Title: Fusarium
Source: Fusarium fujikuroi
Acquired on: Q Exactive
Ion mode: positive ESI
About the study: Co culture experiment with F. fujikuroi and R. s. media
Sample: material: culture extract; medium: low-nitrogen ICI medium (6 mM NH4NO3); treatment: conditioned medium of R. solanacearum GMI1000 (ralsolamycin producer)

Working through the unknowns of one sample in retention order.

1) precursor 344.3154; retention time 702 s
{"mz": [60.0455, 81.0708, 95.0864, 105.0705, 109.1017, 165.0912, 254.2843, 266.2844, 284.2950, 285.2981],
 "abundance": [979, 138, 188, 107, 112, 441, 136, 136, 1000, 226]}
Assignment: C20H42NO3+; most likely C20H41NO3 as [M+H]+. No structure assigned.
Peaks:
  60.0455 C2H6NO+
  81.0708 C6H9+
  95.0864 C7H11+
  105.0705 C8H9+
  109.1017 C8H13+
  254.2843 C17H36N+ (C3H6O3 lost)
  266.2844 C18H36N+ (C2H6O3 lost)
  284.2950 C18H38NO+ (C2H4O2 lost)

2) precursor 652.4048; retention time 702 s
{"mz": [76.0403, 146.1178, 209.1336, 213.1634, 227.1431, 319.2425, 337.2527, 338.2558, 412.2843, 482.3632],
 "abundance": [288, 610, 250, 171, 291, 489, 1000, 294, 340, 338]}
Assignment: Ion formula probably C35H58NO10+. A better scan would help confirm this.
Peaks:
  76.0403 C2H6NO2+
  146.1178 C7H16NO2+
  209.1336 C16H17+
  213.1634 C16H21+
  227.1431 C16H19O+
  319.2425 C24H31+
  337.2527 C24H33O+
  412.2843 C26H38NO3+
  482.3632 C31H48NO3+

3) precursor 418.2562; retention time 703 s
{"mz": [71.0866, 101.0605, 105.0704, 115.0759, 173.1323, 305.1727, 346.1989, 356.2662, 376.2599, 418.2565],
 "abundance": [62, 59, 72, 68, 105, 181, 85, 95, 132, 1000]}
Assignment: C22H37NNaO5+; most likely C22H37NO5 as [M+Na]+. No structure assigned.
Peaks:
  71.0866 C5H11+
  101.0605 C5H9O2+
  105.0704 C8H9+
  115.0759 C6H11O2+
  173.1323 C13H17+
  305.1727 C16H26NaO4+
  346.1989 C18H29NNaO4+ (C4H8O lost)
  418.2565 C22H37NNaO5+ precursor

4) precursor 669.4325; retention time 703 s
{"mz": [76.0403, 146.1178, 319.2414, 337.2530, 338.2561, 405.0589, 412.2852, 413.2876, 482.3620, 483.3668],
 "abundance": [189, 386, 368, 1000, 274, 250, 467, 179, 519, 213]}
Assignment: By mass alone: 76.0403 C2H6NO2+. Candidate ion formulas, none certain: C35H61N2O10+ 0.13. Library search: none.

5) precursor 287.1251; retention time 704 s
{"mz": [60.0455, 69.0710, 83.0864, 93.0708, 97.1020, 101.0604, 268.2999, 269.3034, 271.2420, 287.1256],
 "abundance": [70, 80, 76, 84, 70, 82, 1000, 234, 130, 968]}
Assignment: Ion formula probably C15H20NaO4+. Some main peaks are unassigned, so the spectrum may be mixed.

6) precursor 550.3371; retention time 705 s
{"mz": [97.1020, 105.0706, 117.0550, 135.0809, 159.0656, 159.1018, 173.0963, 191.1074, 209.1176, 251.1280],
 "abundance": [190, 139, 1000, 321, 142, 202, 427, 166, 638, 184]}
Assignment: Ion formula probably C30H48NO8+.
Peaks:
  97.1020 C7H13+
  105.0706 C8H9+
  117.0550 C5H9O3+
  159.0656 C7H11O4+
  159.1018 C8H15O3+
  173.0963 C12H13O+
  191.1074 C12H15O2+
  209.1176 C12H17O3+
  251.1280 C14H19O4+

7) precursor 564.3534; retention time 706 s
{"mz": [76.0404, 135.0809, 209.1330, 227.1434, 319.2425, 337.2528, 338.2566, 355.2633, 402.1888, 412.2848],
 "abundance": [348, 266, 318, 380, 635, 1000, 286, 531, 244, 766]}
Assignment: C31H50NO8+; most likely C31H49NO8 as [M+H]+. No structure assigned.
Peaks:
  76.0404 C2H6NO2+
  209.1330 C16H17+
  227.1434 C16H19O+
  337.2528 C24H33O+
  355.2633 C24H35O2+
  412.2848 C26H38NO3+
Candidates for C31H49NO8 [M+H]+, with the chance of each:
  CC(=O)CCC(=O)OC1CCC2(C)C(C1)CC(O)C1C2CC(O)C2(C)C(C(C)CCC(=O)NCC(=O)O)CCC12 (in silico), p=0.12
  CC(=O)CCC(=O)OC1CC2C(C(O)CC3CC(O)CCC32C)C2CCC(C(C)CCC(=O)NCC(=O)O)C12C (in silico), p=0.03
  none of these, p=0.85

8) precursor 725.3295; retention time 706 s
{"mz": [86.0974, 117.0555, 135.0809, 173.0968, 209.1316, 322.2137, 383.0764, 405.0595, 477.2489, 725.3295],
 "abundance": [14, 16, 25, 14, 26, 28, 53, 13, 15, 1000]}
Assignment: By mass alone: 117.0555 C5H9O3+, 86.0974 C5H12N+. Often a marker: 86.0974 (leucine or isoleucine immonium); isomers are possible. Formula: undetermined. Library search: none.

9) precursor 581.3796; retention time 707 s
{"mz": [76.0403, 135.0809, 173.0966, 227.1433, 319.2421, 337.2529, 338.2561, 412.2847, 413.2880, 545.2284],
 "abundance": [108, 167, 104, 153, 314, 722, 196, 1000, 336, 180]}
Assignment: Ion formula probably C31H53N2O8+. This ion alone may not settle the call.
Peaks:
  76.0403 C2H6NO2+
  173.0966 C12H13O+
  227.1433 C16H19O+
  319.2421 C24H31+
  412.2847 C23H40O6+•

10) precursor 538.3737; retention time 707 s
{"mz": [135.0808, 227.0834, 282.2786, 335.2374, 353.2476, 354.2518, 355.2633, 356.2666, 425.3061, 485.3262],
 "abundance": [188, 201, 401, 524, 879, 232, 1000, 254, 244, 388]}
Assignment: Ion formula probably C30H52NO7+. This ion alone may not settle the call. Some main peaks are unassigned, so the spectrum may be mixed.

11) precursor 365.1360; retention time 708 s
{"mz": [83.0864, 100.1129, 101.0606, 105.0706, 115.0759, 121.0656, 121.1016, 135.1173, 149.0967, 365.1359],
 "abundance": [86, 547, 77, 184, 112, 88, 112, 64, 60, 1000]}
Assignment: Ion formula probably C20H22NaO5+. This ion alone may not settle the call.
Peaks:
  83.0864 C6H11+
  101.0606 C5H9O2+
  105.0706 C8H9+
  115.0759 C6H11O2+
  121.1016 C9H13+
  135.1173 C10H15+
  149.0967 C10H13O+
  365.1359 C20H22NaO5+ precursor

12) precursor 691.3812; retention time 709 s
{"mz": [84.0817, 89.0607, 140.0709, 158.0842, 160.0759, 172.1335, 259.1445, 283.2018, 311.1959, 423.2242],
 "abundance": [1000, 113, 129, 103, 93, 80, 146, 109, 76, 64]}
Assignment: Ion formula probably C37H51N6O7+. This ion alone may not settle the call.
Peaks:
  84.0817 C5H10N+
  140.0709 C7H10NO2+
  158.0842 C10H10N2+•
  160.0759 C10H10NO+
  172.1335 C9H18NO2+
  259.1445 C15H19N2O2+
  283.2018 C15H27N2O3+
  423.2242 C20H31N4O6+

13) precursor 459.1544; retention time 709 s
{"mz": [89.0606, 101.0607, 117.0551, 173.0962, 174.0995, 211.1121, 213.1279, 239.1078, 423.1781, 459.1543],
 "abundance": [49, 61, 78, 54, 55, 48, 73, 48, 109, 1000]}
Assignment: Neutral losses: HCl to 423.1781. By mass alone: 117.0551 C5H9O3+, 101.0607 C5H9O2+, 89.0606 C4H9O2+. Often a marker: 89.0606 (polyethylene glycol unit); isomers are possible. Formula: undetermined. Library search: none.

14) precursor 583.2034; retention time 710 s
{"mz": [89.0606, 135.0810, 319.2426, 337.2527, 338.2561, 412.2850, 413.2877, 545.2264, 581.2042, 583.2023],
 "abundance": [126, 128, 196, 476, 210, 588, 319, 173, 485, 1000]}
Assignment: By mass alone: 89.0606 C4H9O2+. Often a marker: 89.0606 (polyethylene glycol unit); isomers are possible. Formula: undetermined. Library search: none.

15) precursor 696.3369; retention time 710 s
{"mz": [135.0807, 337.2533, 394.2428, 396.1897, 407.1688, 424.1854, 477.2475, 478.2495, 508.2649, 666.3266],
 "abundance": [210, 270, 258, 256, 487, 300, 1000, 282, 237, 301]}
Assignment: C37H47N5NaO7+; most likely C37H47N5O7 as [M+Na]+. No structure assigned. Class: Carboxylic acids and derivatives. This ion alone may not settle the call.
Peaks:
  337.2533 C24H33O+
  394.2428 C17H33N5NaO4+
  407.1688 C20H24N4NaO4+
  477.2475 C25H34N4NaO4+
  666.3266 C36H45N5NaO6+ (CH2O lost)

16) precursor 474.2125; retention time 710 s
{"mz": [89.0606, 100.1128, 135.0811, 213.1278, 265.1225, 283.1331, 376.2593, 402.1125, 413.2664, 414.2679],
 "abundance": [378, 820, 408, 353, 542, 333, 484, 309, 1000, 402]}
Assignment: C25H32NO8+; most likely C25H31NO8 as [M+H]+. No structure assigned. A better scan would help confirm this.
Peaks:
  89.0606 C4H9O2+
  100.1128 C6H14N+
  213.1278 C15H17O+
  265.1225 C18H17O2+
  283.1331 C18H19O3+

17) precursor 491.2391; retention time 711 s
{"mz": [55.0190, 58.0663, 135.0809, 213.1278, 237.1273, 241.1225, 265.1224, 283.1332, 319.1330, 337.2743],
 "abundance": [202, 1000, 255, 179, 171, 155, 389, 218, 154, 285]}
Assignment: Ion formula probably C25H35N2O8+. This ion alone may not settle the call.
Peaks:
  55.0190 C3H3O+
  58.0663 C3H8N+
  213.1278 C15H17O+
  237.1273 C17H17O+
  241.1225 C16H17O2+
  265.1224 C18H17O2+
  283.1332 C18H19O3+

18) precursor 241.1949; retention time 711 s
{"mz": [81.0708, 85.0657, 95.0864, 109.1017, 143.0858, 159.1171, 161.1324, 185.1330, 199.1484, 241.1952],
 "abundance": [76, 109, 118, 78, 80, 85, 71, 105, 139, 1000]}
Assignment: Ion formula probably C18H25+.
Peaks:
  81.0708 C6H9+
  95.0864 C7H11+
  109.1017 C8H13+
  143.0858 C11H11+ (C7H14 lost)
  159.1171 C12H15+ (C6H10 lost)
  161.1324 C12H17+ (C6H8 lost)
  185.1330 C14H17+ (C4H8 lost)
  199.1484 C15H19+ (C3H6 lost)
  241.1952 C18H25+ precursor

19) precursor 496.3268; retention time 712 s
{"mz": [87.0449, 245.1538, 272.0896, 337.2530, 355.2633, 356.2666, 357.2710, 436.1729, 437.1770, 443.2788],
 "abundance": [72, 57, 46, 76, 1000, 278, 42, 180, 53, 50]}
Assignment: Tentatively CC(=O)C(=O)OC1CCC2(C)C(C1)CC(O)C1C2CC(O)C2(C)C(C(C)CCC(=O)O)CCC12 or a related isomer (C27H42O7, [M+NH4]+). Class: Steroids and steroid derivatives.
Peaks:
  87.0449 C4H7O2+
  245.1538 C16H21O2+
  337.2530 C24H33O+
  355.2633 C24H35O2+
  443.2788 C27H39O5+ (2 H2O + NH3 lost)
Candidates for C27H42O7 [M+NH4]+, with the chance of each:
  CC(=O)C(=O)OC1CCC2(C)C(C1)CC(O)C1C2CC(O)C2(C)C(C(C)CCC(=O)O)CCC12, p=0.36
  COC(=O)CCC(C)C1CCC2C3C(OC=O)CC4CC(O)CCC4(C)C3CC(OC=O)C12C, p=0.03
  none of these, p=0.61

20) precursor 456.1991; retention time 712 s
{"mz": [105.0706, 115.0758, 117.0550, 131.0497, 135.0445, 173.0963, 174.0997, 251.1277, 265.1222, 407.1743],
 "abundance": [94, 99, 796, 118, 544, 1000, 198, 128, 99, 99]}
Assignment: Ion formula probably C25H30NO7+. This ion alone may not settle the call.
Peaks:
  105.0706 C8H9+
  115.0758 C6H11O2+
  117.0550 C5H9O3+
  131.0497 C9H7O+
  135.0445 C8H7O2+
  173.0963 C12H13O+
  251.1277 C14H19O4+
  265.1222 C18H17O2+

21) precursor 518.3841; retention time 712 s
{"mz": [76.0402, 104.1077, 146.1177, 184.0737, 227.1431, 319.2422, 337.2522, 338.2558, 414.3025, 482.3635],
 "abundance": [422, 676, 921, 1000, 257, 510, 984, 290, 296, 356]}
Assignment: Neutral losses: 2 H2O to 482.3635. By mass alone: 104.1077 C5H14NO+, 76.0402 C2H6NO2+. Often a marker: 104.1077 (choline); isomers are possible. Formula: undetermined. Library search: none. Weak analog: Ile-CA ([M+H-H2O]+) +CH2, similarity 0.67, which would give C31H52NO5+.

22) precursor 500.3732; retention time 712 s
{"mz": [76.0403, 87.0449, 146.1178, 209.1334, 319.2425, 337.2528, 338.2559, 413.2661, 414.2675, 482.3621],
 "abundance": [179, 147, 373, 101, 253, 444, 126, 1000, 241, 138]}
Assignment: Ion formula probably C31H50NO4+.

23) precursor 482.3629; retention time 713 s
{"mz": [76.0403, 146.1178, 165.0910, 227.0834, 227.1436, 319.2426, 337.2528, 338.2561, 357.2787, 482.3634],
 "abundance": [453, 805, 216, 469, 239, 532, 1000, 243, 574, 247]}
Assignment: Ion formula probably C31H48NO3+. This ion alone may not settle the call.
Peaks:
  76.0403 C2H6NO2+
  146.1178 C7H16NO2+
  165.0910 C10H13O2+
  227.1436 C16H19O+
  319.2426 C24H31+
  337.2528 C24H33O+
  357.2787 C24H37O2+
  482.3634 C31H48NO3+ precursor

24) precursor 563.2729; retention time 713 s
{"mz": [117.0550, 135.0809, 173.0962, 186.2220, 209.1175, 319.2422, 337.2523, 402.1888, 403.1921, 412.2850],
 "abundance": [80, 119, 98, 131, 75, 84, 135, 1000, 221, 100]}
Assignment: By mass alone: 117.0550 C5H9O3+. Candidate ion formulas, none certain: C25H44N2O10P+ 0.08. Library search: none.

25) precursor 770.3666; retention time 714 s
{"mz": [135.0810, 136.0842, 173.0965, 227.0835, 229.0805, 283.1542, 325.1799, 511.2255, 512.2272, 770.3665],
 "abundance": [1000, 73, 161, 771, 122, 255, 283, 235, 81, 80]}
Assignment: Formula: undetermined. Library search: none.

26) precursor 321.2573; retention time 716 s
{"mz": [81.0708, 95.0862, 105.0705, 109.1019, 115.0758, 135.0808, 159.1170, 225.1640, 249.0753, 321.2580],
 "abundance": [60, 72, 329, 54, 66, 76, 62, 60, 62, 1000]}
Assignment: Ion formula probably C24H33+. Possibly formed in the source.
Peaks:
  81.0708 C6H9+
  95.0862 C7H11+
  105.0705 C8H9+
  109.1019 C8H13+
  159.1170 C12H15+
  225.1640 C17H21+ (C7H12 lost)
  321.2580 C24H33+ precursor

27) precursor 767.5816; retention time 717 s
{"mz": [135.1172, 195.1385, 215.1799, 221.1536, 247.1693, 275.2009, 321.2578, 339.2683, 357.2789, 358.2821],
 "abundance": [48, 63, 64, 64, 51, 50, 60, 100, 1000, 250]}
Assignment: Tentatively CC(CCC(=O)OC1CCC2(C)C(CCC3C2CC(O)C2(C)C(C(C)CCC(=O)O)CCC32)C1)C1CCC2C3CCC4CC(O)CCC4(C)C3CC(O)C12C or a related isomer (C48H78O7, [M+H]+). Class: Steroids and steroid derivatives.
Peaks:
  135.1172 C10H15+
  195.1385 C12H19O2+
  215.1799 C16H23+
  221.1536 C14H21O2+
  247.1693 C16H23O2+
  275.2009 C18H27O2+
  321.2578 C24H33+
  339.2683 C24H35O+
  357.2789 C24H37O2+

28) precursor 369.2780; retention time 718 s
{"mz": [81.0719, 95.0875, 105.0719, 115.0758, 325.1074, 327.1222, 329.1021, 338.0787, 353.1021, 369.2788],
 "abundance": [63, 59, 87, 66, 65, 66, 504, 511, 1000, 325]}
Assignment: Composition C25H37O2+; not identified further. A better scan would help confirm this. Some main peaks are unassigned, so the spectrum may be mixed.

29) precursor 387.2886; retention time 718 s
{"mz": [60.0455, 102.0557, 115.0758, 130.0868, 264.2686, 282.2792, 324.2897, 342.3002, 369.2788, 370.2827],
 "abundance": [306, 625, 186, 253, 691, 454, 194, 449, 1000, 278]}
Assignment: [M+H-2H2O]+ of C25H42O5; probably Cholic Acid, Methyl Ester, COC(=O)CCC(C)C1CCC2C3C(O)CC4CC(O)CCC4(C)C3CC(O)C12C or a near isomer. Some main peaks are unassigned, so the spectrum may be mixed.

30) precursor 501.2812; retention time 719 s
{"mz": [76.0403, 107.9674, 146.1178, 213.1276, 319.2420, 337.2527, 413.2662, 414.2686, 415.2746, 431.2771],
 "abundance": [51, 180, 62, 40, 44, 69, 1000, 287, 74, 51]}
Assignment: Ion formula probably C27H42NaO7+.
Peaks:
  213.1276 C15H17O+
  413.2662 C24H38NaO4+ (C3H4O3 lost)
  431.2771 C24H40NaO5+ (C3H2O2 lost)
Candidates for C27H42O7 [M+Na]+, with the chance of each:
  CC(=O)C(=O)OC1CCC2(C)C(C1)CC(O)C1C2CC(O)C2(C)C(C(C)CCC(=O)O)CCC12, p=0.18
  none of these, p=0.82
